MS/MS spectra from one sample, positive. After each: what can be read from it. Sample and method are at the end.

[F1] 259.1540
81.0700 178 C6H9+
97.0649 164 C6H9O+
99.0441 144 C5H7O2+
100.0393 378
101.0597 244 C5H9O2+
111.0806 177 C7H11O+
118.0501 139
146.0450 999
149.0962 161 C10H13O+
161.0961 143 C11H13O+ (C2H10O4 lost)
167.1068 262 C10H15O2+ (C3H8O3 lost)
179.1068 197 C11H15O2+ (C2H8O3 lost)
191.1068 146 C12H15O2+ (CH8O3 lost)
197.1179 152 C11H17O3+ (C2H6O2 lost)
207.1020 223 C12H15O3+ (CH8O2 lost)
207.1383 159
209.1176 335 C12H17O3+ (CH6O2 lost)
214.1440 219
225.1121 233 C12H17O4+ (CH6O lost)
227.1279 308 C12H19O4+ (CH4O lost)
243.1227 189 C12H19O5+ (CH4 lost)
245.1385 323 C12H21O5+ (CH2 lost)
Assignment: The ion is C13H23O5+. A better scan would help confirm this. Elutes at 2.4 min.

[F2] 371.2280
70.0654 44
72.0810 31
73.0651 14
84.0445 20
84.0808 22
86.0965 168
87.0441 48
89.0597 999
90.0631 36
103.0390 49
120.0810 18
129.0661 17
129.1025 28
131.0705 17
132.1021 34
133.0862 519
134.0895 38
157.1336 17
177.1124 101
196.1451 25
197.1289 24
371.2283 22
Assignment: Low-mass fragments fit 133.0862 C6H13O3+, 89.0597 C4H9O2+, 86.0965 C5H12N+. Elutes at 2.4 min.

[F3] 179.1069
73.0287 154 C3H5O2+
80.0497 245
85.0285 257 C4H5O2+ (C7H10 lost)
91.0543 136 C7H7+ (C4H8O2 lost)
93.0700 184 C7H9+ (C4H6O2 lost)
97.0285 109 C5H5O2+ (C6H10 lost)
105.0701 232 C8H9+ (C3H6O2 lost)
107.0856 137 C8H11+ (C3H4O2 lost)
111.9685 504
119.0858 364 C9H11+ (C2H4O2 lost)
121.0651 106 C8H9O+ (C3H6O lost)
123.0807 112 C8H11O+ (C3H4O lost)
127.0393 159
133.1015 999 C10H13+ (CH2O2 lost)
134.1047 113
135.0808 221 C9H11O+ (C2H4O lost)
137.0601 463 C8H9O2+ (C3H6 lost)
137.0964 112 C9H13O+ (C2H2O lost)
139.9636 114
161.0960 109 C11H13O+ (H2O lost)
163.0754 689 C10H11O2+ (CH4 lost)
179.1070 223 C11H15O2+ precursor
Assignment: C11H15O2+; most likely C11H14O2 as [M+H]+. No structure assigned. Elutes at 2.4 min.

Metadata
Sample origin: Homo sapiens
MS platform: Q Exactive
Study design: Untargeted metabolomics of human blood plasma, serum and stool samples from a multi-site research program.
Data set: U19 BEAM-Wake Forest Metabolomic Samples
